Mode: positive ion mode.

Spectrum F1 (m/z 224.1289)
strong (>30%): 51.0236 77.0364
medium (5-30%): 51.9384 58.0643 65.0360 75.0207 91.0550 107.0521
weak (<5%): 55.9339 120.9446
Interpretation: The ion is C12H18NO3+. A better scan would help confirm this. Some main peaks are unassigned, so the spectrum may be mixed. Eluted at 0.1 min.

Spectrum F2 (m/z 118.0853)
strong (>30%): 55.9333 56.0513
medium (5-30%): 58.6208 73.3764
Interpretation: The ion is C5H12NO2+. A better scan would help confirm this. Some main peaks are unassigned, so the spectrum may be mixed. Eluted at 0.1 min.

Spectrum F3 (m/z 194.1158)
strong (>30%): 51.0224 [C4H3+]
medium (5-30%): 51.9377 54.9347 55.0152 55.9334 58.0642 [C3H8N+] 63.0215 [C5H3+] 65.0365 72.9360 78.0442 79.0530 [C6H7+] 89.0360 107.0495 [C7H7O+ loss of C4H9NO] 113.0390 [C9H5+ loss of C2H11NO2]
weak (<5%): 68.9413 77.0362
Interpretation: Best ion formula, uncertain: C11H16NO2+. (p = 0.51). Eluted at 0.2 min.
Possible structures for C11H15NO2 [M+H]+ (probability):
- 3,4-Methylenedioxy-N-methylamphetamine (MDMA), CNC(C)Cc1ccc2c(c1)OCO2 (0.49)
- other (0.51)

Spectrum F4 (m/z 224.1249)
strong (>30%): 51.0225 [C4H3+] 77.0380 [C6H5+] 91.0533 [C7H7+]
medium (5-30%): 56.9627 63.0191 63.9442 66.0405 78.0394 89.0352 92.0545 167.0822 186.8434
Interpretation: The ion is C12H18NO3+. A better scan would help confirm this. (p = 0.94). Eluted at 0.2 min.

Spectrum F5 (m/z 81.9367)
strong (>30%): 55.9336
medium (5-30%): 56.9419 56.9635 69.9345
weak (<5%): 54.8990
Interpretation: Likely inorganic or metal-containing ion. (p = 0.80). Eluted at 0.3 min.

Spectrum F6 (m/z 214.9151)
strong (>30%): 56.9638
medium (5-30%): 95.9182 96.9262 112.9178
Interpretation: Likely inorganic or metal-containing ion. (p = 0.80). Eluted at 0.3 min.

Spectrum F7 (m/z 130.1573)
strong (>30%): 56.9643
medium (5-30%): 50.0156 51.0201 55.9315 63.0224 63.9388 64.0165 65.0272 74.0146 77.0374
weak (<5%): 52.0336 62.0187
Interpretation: Best ion formula, uncertain: C8H20N+. A better scan would help confirm this. Some main peaks are unassigned, so the spectrum may be mixed. Eluted at 0.3 min.

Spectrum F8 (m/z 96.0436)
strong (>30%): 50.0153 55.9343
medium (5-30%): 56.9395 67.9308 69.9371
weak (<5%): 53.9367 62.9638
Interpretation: Best ion formula, uncertain: C5H6NO+. Some main peaks are unassigned, so the spectrum may be mixed. Eluted at 0.4 min.

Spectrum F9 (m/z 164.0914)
strong (>30%): 65.0127 [C3HN2+ loss of C4H9N3] 66.0204 67.0277 [C3H3N2+ loss of C4H7N3] 93.0302
medium (5-30%): 51.0223 [C4H3+] 52.0175 [C3H2N+] 53.0144 [C2HN2+] 53.0232 54.0222 55.9340 64.0059 69.0405 79.0270 80.0369 80.0465 81.9574 92.0208
weak (<5%): 94.0355
Interpretation: Likely 6-dimethylaminopurine, CN(C)c1ncnc2nc[nH]c12 (C7H9N5, [M+H]+). (p = 0.87). Eluted at 0.5 min.
Possible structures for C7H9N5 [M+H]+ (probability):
- 6-dimethylaminopurine, CN(C)c1ncnc2nc[nH]c12 (0.87)
- other (0.13)

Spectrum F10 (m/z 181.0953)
strong (>30%): 56.0481 [C3H6N+] 70.0639 [C4H8N+]
medium (5-30%): 51.0250 53.0379 [C4H5+] 54.0301 55.0533 [C4H7+] 55.9360 57.0464 68.0472 71.0670 72.0788 80.0513
weak (<5%): 67.0389 79.9357 123.8976
Interpretation: The ion is C9H13N2O2+. A better scan would help confirm this. (p = 0.98). Eluted at 0.6 min.

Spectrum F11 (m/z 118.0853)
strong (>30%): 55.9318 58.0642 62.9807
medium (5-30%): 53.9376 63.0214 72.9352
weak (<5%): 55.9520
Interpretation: The ion is C5H12NO2+. A better scan would help confirm this. Some main peaks are unassigned, so the spectrum may be mixed. Eluted at 0.6 min.

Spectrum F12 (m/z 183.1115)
strong (>30%): 55.0536 [C4H7+] 57.0203 64.0163 [C4H2N+] 67.0403 92.0478 [C6H6N+ loss of C3H9NO2]
medium (5-30%): 56.0491 [C3H6N+] 68.0534 88.0158 93.0428 [C5H5N2+ loss of C4H10O2] 126.8906
weak (<5%): 57.0541 58.0324
Interpretation: Best ion formula, uncertain: C9H15N2O2+. (p = 0.52). Eluted at 0.6 min.
Possible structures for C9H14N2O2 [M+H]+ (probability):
- CC(=O)ON=CC1=CCCN(C)C1 (0.12)
- other (0.88)

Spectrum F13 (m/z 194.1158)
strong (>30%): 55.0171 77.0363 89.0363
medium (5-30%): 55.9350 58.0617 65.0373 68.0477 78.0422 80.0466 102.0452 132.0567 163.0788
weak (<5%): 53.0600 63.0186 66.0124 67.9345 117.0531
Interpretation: Best ion formula, uncertain: C11H16NO2+. Some main peaks are unassigned, so the spectrum may be mixed. Eluted at 0.6 min.

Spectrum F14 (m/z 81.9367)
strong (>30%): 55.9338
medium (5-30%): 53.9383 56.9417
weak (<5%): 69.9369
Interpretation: Likely inorganic or metal-containing ion. (p = 0.80). Eluted at 0.7 min.

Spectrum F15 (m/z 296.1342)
strong (>30%): 56.9639 57.0309 67.9837 71.0604 [C3H7N2+] 77.0388 [C6H5+] 81.0274 81.9395 84.9585 93.0287 94.0407 [C4H4N3+] 95.0445 97.0575 106.0376 108.0410 119.0290 120.0400 121.0453 162.0736
Interpretation: Tentatively N6,N6-Dimethyladenosine, CN(C)c1ncnc2c1ncn2C1OC(CO)C(O)C1O (C12H17N5O4, [M+H]+). (p = 0.57). Eluted at 0.7 min.
Possible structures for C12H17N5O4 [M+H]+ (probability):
- N6,N6-Dimethyladenosine, CN(C)c1ncnc2c1ncn2C1OC(CO)C(O)C1O (0.57)
- other (0.43)

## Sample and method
Organism: Antarctic bacteria
MS platform: Agilent QTOF
Title: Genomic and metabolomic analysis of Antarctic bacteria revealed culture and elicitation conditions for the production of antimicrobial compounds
Keywords: Metabolome, Antarctic, Bacteria
